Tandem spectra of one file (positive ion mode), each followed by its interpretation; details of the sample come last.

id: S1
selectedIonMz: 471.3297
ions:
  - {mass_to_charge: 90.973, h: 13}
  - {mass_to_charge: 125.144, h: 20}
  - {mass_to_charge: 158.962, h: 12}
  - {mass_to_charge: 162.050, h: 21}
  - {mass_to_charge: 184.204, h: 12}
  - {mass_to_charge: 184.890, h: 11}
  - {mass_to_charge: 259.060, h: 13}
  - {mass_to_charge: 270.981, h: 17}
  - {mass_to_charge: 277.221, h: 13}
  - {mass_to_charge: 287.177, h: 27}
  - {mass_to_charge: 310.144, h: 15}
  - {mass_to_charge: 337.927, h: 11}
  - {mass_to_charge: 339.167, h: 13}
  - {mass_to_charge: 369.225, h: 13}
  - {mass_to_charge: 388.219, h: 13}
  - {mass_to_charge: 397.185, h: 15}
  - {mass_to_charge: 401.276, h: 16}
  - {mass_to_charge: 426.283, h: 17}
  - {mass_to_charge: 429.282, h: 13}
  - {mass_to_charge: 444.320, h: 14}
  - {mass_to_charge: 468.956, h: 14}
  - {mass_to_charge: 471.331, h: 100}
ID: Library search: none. No formula scored well. Neutral losses: HCN to 444.320, C3H6 to 429.282. tR 11.9 min.

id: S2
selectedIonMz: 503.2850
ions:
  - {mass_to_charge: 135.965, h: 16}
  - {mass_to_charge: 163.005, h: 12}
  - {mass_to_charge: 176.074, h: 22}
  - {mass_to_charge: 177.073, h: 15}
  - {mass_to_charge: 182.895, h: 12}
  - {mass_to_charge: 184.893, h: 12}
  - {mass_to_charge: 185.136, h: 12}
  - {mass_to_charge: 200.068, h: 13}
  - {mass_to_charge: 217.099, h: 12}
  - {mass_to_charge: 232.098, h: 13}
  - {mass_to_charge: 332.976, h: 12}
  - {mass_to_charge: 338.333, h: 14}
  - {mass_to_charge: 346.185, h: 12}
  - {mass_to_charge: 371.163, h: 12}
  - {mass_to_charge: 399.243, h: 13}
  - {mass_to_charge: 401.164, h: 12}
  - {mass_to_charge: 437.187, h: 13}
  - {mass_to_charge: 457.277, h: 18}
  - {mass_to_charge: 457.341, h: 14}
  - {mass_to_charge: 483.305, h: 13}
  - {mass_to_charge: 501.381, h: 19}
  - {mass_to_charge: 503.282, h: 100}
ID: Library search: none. No formula scored well. Neutral losses: CH2O2 to 457.277. tR 11.9 min.

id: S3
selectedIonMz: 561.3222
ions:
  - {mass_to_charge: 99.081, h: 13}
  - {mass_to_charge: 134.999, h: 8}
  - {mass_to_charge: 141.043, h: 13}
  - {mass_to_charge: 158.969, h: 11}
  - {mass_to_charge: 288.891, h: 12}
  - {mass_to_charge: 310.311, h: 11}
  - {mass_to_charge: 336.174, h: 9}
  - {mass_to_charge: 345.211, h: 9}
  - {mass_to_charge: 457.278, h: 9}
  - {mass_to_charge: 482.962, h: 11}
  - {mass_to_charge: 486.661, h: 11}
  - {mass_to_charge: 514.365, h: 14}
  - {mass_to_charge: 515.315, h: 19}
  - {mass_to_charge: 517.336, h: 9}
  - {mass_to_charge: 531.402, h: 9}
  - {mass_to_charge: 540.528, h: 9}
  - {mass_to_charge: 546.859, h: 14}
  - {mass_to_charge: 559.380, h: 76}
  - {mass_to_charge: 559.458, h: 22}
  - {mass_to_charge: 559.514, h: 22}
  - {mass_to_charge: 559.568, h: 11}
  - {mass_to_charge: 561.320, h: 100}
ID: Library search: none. No formula scored well. Neutral losses: CH2O2 to 515.315. tR 12.8 min.

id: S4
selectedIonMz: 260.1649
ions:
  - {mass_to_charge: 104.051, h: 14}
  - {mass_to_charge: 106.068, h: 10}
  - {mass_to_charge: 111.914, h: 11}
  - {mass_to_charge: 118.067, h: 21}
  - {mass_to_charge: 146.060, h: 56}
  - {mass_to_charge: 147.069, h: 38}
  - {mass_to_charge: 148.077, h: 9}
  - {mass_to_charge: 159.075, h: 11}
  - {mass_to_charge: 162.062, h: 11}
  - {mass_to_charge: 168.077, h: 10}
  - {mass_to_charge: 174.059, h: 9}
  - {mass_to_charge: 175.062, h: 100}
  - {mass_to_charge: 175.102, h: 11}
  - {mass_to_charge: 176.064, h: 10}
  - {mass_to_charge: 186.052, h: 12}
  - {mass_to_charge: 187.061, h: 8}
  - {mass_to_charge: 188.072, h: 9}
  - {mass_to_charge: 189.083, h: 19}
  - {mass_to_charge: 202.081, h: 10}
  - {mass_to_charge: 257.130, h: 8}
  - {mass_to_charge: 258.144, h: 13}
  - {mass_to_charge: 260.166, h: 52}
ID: Likely 2-heptyl-3-hydroxy-4(1H)-Quinolone, CCCCCCCc1nc2ccccc2c(O)c1O or a close isomer (C16H21NO2, [M+H]+). tR 12.8 min.

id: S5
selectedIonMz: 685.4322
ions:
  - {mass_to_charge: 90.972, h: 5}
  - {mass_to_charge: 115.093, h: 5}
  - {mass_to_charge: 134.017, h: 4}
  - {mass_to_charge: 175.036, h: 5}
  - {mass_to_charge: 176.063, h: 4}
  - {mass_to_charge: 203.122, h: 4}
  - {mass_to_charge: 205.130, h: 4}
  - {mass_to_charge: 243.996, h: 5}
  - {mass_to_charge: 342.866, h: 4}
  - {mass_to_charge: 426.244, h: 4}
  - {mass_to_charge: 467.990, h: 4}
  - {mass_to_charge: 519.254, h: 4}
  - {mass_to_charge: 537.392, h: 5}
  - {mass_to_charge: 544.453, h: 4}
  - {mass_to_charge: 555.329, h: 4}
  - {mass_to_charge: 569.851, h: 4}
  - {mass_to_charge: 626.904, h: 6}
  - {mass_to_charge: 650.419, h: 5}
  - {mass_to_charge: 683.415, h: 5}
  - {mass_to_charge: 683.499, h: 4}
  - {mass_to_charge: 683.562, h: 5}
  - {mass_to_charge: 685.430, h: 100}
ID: Best ion formula, uncertain: C42H63NaO4P+. This ion alone may not settle the call. tR 12.9 min.

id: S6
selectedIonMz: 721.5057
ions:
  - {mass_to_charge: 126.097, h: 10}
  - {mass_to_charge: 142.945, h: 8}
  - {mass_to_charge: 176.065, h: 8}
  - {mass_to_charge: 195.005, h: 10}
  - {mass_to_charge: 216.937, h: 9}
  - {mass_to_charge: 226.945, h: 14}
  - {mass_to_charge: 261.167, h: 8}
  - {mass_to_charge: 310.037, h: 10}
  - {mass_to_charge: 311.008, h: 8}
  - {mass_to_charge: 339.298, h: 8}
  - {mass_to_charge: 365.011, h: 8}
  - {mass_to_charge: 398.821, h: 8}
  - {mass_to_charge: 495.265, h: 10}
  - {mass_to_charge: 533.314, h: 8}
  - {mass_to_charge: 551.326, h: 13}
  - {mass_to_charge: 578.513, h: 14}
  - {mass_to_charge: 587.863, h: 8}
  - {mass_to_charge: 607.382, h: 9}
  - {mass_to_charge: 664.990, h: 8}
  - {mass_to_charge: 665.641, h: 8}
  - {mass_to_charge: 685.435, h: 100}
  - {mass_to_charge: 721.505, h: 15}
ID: Best ion formula, uncertain: C44H70N2O4P+. This ion alone may not settle the call. Much of the strong signal is not assigned to this ion. tR 12.9 min.

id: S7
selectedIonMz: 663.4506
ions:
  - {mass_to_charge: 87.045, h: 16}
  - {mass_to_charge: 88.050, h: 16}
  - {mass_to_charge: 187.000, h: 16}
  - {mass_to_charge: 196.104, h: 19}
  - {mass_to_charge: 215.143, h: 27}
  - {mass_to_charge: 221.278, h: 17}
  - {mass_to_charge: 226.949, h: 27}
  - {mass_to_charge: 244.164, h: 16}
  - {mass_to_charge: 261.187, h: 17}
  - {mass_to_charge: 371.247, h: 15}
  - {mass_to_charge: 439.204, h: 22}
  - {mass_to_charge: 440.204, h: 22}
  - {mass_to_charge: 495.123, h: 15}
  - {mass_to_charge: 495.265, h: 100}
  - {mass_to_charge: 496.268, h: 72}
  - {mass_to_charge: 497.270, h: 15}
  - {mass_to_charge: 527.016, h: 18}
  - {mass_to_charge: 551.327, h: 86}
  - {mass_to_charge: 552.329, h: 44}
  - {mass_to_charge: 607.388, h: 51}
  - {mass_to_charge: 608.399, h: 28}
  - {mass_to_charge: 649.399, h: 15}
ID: [M+H]+ of C42H63O4P; a weak lead is Tris(2,4-di-tert-butylphenyl)phosphate, CC(C)(C)c1ccc(OP(=O)(Oc2ccc(C(C)(C)C)cc2C(C)(C)C)Oc2ccc(C(C)(C)C)cc2C(C)(C)C)c(C(C)(C)C)c1 or something close to it. Likely class: Organic phosphoric acids and derivatives. tR 12.9 min.
Assigned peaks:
  m/z 215.143 C15H19O+
  m/z 439.204 C26H32O4P+
  m/z 495.265 C30H40O4P+
  m/z 551.327 C34H48O4P+
  m/z 607.388 C38H56O4P+
Chance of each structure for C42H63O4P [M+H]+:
  Tris(2,4-di-tert-butylphenyl)phosphate, CC(C)(C)c1ccc(OP(=O)(Oc2ccc(C(C)(C)C)cc2C(C)(C)C)Oc2ccc(C(C)(C)C)cc2C(C)(C)C)c(C(C)(C)C)c1: 0.45
  tris(2,6-ditert-butylphenyl) phosphate, CC(C)(C)c1cccc(C(C)(C)C)c1OP(=O)(Oc1c(C(C)(C)C)cccc1C(C)(C)C)Oc1c(C(C)(C)C)cccc1C(C)(C)C: 0.07
  other: 0.48

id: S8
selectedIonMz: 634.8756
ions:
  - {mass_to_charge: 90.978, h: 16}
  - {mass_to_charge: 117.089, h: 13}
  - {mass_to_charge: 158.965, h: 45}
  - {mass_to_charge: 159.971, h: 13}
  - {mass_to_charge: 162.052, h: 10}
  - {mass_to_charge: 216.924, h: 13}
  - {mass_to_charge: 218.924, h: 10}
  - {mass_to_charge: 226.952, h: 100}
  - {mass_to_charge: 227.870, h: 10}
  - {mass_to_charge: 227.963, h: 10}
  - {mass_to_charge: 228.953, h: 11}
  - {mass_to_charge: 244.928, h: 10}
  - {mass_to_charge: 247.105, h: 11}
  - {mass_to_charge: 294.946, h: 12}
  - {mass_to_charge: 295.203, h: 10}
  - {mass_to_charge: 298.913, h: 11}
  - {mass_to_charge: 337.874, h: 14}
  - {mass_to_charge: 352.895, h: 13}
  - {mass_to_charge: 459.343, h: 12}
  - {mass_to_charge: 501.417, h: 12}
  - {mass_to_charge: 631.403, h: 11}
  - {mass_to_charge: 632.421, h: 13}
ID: Reads as inorganic or metal-containing ion. This scan alone may not settle the call. tR 13.2 min.

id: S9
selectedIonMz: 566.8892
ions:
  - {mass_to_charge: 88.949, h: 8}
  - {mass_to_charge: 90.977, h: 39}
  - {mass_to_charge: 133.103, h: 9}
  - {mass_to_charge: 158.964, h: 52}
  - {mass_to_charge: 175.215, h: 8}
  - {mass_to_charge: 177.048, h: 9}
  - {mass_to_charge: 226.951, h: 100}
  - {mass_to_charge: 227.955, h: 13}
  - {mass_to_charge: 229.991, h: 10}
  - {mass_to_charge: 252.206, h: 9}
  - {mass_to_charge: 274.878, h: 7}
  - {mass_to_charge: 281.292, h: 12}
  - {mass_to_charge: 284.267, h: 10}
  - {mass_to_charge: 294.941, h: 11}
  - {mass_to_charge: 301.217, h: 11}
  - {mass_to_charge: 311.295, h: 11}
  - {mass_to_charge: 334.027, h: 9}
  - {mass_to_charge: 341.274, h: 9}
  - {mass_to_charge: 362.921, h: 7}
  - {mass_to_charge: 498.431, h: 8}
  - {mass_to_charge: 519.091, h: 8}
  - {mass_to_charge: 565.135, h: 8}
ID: Reads as inorganic or metal-containing ion. This scan alone may not settle the call. tR 13.2 min.

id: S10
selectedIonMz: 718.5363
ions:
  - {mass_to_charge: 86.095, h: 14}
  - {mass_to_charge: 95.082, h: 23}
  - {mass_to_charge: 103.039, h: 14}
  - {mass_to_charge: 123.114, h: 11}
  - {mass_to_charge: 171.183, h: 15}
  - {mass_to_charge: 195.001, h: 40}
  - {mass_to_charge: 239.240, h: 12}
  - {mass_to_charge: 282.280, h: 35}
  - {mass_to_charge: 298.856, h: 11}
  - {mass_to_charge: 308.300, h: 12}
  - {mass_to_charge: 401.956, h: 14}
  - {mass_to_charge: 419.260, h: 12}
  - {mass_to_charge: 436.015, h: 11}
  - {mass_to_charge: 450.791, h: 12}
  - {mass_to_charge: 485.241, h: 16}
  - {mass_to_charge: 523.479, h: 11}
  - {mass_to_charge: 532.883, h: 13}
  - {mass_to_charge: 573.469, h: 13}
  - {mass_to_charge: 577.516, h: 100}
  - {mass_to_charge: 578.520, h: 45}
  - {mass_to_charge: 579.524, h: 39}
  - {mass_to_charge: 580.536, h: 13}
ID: Best ion formula, uncertain: C39H77NO8P+. tR 13.3 min.

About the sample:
Source given for the study: Homo sapiens
Acquired on: maXis
Preparation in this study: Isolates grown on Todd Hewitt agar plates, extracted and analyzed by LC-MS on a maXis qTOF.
Medium: Todd Hewitt agar
Material: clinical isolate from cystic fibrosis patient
Study: CF Strains Todd Hewitt Agar
MassIVE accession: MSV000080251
